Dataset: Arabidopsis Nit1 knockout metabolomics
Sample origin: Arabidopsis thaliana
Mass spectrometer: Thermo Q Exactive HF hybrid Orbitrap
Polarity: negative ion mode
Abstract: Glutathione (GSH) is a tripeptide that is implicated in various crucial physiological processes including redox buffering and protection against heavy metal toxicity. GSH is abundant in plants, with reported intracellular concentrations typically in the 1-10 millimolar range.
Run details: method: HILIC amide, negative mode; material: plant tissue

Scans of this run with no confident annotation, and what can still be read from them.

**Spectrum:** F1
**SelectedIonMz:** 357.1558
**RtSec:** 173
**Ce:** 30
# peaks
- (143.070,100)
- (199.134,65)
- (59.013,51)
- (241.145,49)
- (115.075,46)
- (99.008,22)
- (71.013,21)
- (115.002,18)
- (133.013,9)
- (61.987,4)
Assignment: Best ion formula, uncertain: C17H25O8-. (p = 0.53).
Peak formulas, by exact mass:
59.013 C2H3O2-
71.013 C3H3O2-
99.008 C4H3O3-
115.002 C4H3O4-
115.075 C6H11O2-
133.013 C4H5O5-
143.070 C7H11O3-
199.134 C11H19O3-
241.145 C13H21O4-

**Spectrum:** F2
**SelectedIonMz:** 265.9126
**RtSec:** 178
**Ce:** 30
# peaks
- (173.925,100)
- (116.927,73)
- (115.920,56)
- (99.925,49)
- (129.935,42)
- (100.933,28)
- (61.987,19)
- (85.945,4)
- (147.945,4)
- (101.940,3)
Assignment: Reads as inorganic or metal-containing ion. (p = 0.80)

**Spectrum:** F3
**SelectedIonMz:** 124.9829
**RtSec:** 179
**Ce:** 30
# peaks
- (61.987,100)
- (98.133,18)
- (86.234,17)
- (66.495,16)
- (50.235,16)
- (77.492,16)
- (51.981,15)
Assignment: Reads as inorganic or metal-containing ion. This scan alone may not settle the call. (p = 0.78)

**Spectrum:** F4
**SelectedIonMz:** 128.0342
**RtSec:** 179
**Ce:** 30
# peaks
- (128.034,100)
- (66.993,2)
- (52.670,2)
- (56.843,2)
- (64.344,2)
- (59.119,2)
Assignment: Best ion formula, uncertain: C5H6NO3-. This scan alone may not settle the call.

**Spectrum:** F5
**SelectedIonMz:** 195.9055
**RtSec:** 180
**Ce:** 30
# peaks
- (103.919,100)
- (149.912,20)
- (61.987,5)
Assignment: Reads as inorganic or metal-containing ion. (p = 0.80)

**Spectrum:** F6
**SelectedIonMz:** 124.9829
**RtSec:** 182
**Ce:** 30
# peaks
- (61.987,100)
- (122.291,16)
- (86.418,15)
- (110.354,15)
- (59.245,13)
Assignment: Reads as inorganic or metal-containing ion. This scan alone may not settle the call. (p = 0.78)

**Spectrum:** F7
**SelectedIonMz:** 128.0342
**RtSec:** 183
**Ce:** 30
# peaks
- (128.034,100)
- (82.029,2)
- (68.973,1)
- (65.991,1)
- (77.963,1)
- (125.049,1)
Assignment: Best ion formula, uncertain: C5H6NO3-.

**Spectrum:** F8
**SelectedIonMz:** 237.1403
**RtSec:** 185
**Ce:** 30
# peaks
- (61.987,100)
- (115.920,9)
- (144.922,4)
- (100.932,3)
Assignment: Reads as inorganic or metal-containing ion. (p = 0.80)

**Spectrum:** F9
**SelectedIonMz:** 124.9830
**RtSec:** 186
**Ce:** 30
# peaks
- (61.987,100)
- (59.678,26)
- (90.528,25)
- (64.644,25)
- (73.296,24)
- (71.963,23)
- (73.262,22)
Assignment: Reads as inorganic or metal-containing ion. This scan alone may not settle the call. (p = 0.78)

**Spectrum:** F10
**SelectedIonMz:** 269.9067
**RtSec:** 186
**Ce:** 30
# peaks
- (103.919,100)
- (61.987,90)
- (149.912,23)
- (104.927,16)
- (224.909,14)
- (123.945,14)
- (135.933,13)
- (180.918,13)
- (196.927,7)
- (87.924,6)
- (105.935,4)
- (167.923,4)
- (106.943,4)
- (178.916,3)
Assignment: Reads as inorganic or metal-containing ion. (p = 0.80)

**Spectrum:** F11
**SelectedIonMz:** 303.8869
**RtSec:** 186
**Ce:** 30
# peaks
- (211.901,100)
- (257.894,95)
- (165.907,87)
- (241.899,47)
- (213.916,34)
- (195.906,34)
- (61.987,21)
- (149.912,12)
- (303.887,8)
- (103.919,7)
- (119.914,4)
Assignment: Reads as inorganic or metal-containing ion. (p = 0.80)

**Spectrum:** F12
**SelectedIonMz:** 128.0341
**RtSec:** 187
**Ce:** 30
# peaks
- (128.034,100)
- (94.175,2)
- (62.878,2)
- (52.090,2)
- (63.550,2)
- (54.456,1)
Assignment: Composition C5H6NO3-; not identified further. This scan alone may not settle the call.

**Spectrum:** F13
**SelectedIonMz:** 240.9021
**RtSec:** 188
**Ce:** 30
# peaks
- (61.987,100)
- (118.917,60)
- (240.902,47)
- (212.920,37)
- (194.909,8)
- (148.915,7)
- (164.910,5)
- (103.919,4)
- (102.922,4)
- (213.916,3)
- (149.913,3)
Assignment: Reads as inorganic or metal-containing ion. (p = 0.80)

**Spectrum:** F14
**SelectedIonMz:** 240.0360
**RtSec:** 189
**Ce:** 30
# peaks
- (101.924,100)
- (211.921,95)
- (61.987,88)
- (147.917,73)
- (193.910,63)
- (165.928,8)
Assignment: Reads as inorganic or metal-containing ion. (p = 0.80) The spectrum may be mixed.

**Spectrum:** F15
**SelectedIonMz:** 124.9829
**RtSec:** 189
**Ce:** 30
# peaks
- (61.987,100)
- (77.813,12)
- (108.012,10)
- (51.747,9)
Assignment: Reads as inorganic or metal-containing ion. This scan alone may not settle the call. (p = 0.78)

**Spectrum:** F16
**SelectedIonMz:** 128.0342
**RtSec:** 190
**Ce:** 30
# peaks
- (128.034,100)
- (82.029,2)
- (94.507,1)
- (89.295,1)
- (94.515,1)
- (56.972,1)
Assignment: Composition C5H6NO3-; not identified further. This scan alone may not settle the call.

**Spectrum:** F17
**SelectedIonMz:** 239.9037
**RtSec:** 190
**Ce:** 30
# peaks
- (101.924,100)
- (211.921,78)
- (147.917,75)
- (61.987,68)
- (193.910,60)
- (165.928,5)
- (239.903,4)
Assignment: Reads as inorganic or metal-containing ion. (p = 0.80)

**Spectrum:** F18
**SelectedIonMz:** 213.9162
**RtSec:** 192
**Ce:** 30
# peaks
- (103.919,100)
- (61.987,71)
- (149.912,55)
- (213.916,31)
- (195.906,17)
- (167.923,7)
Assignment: Reads as inorganic or metal-containing ion. (p = 0.80)

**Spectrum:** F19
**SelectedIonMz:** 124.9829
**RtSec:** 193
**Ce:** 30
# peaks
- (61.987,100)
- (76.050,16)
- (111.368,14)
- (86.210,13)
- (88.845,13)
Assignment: Reads as inorganic or metal-containing ion. This scan alone may not settle the call. (p = 0.78)

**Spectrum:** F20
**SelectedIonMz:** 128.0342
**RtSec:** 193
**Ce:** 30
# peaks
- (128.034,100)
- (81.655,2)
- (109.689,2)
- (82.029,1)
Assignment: Composition C5H6NO3-; not identified further. This scan alone may not settle the call.

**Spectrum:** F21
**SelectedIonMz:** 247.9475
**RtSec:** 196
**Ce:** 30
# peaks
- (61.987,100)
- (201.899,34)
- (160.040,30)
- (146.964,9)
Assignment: Reads as inorganic or metal-containing ion. (p = 0.80)

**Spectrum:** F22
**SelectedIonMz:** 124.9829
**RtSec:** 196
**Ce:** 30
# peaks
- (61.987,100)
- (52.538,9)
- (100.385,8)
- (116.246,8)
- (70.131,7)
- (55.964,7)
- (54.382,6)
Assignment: Reads as inorganic or metal-containing ion. This scan alone may not settle the call. (p = 0.78)

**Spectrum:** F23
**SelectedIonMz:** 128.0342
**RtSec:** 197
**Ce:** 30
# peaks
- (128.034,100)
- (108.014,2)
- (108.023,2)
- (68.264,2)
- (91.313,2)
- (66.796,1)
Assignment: Composition C5H6NO3-; not identified further. This scan alone may not settle the call.

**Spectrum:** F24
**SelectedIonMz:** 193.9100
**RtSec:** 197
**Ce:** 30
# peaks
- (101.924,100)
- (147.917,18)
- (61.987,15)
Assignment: Reads as inorganic or metal-containing ion. (p = 0.80)

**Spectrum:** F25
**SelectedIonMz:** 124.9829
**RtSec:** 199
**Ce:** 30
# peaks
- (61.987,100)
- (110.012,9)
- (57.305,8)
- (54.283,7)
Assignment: Reads as inorganic or metal-containing ion. This scan alone may not settle the call. (p = 0.78)

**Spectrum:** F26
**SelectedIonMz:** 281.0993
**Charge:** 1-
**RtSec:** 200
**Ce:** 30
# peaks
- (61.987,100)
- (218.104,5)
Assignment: Composition C9H17N2O8-; not identified further. (p = 0.96)

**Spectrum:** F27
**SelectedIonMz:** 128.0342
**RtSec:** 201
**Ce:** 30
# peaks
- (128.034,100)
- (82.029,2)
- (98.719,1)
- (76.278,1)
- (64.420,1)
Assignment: Composition C5H6NO3-; not identified further. This scan alone may not settle the call.

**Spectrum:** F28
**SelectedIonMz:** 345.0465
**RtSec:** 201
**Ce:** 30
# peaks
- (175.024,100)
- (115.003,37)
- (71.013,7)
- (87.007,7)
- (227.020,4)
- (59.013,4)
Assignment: Formula candidates: C13H13O11- (100% of fragment height). If right, neutral C13H14O11, [M-H]-. Assuming C13H13O11-: fragments: 227.020 C9H7O7-, 175.024 C6H7O6-, 115.003 C4H3O4-, 87.007 C3H3O3-, 71.013 C3H3O2-.

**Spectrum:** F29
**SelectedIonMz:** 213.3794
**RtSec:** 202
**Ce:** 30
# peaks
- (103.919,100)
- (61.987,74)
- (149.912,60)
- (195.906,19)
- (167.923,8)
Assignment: Reads as inorganic or metal-containing ion. (p = 0.80)
